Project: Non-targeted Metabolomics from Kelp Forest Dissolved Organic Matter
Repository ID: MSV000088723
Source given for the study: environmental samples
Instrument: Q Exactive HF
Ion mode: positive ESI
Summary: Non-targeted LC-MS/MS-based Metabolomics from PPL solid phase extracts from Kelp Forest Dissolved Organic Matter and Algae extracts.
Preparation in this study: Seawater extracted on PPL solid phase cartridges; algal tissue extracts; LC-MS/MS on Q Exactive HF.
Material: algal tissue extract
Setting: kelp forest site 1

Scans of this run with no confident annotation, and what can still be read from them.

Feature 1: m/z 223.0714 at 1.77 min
Intense (over 30%): 223.072 [C10H11N2O4+ precursor] 177.066 [C9H9N2O2+ loss of CH2O2] 121.076 [C7H9N2+] 195.076 [C9H11N2O3+ loss of CO] | Moderate (5 to 30%): 149.071 [C8H9N2O+ loss of C2H2O3] 167.082 [C8H11N2O2+ loss of C2O2] 181.061 [C8H9N2O3+ loss of C2H2O] 219.953 135.080 [C9H11O+ loss of CN2O3] 73.047 59.074 | Faint (up to 5%): 191.968 91.058 135.055 [C7H7N2O+ loss of C3H4O3] 219.974
C10H11N2O4+; most likely C10H10N2O4 as [M+H]+. No structure assigned.

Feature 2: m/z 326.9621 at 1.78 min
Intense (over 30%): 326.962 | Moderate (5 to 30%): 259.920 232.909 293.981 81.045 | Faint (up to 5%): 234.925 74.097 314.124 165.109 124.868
Reads as inorganic or metal-containing ion.

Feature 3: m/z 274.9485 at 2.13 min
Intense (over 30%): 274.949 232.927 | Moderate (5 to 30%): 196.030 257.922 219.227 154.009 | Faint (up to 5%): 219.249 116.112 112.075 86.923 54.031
Neutral losses: NH3 to 257.922. Candidate ion formulas, none certain: C8H8BrN2O2S+ (score 0.85, explains 57%). If right, neutral C8H7BrN2O2S, [M+H]+. Under C8H8BrN2O2S+: fragments: 257.922 C8H5BrNO2S+, 232.927 C7H6BrO2S+. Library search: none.

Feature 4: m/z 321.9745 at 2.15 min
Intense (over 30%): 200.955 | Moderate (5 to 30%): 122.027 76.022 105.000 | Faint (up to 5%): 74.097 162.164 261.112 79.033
Candidate ion formulas, none certain: C10H13BrNO4S+ (score 0.20, explains 79%). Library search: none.

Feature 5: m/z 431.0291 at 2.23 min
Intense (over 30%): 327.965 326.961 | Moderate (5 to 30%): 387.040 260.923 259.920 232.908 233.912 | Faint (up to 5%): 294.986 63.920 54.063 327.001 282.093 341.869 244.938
Reads as inorganic or metal-containing ion.

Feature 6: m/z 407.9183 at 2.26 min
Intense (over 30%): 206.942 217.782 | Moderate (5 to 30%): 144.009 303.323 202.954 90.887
Reads as inorganic or metal-containing ion.

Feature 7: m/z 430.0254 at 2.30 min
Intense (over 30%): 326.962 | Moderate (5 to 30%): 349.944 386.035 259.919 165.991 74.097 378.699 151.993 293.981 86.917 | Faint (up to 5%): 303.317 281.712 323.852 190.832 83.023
Reads as inorganic or metal-containing ion.

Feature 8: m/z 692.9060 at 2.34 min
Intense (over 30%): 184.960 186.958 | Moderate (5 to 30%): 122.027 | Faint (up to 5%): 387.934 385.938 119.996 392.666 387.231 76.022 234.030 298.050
Reads as inorganic or metal-containing ion.
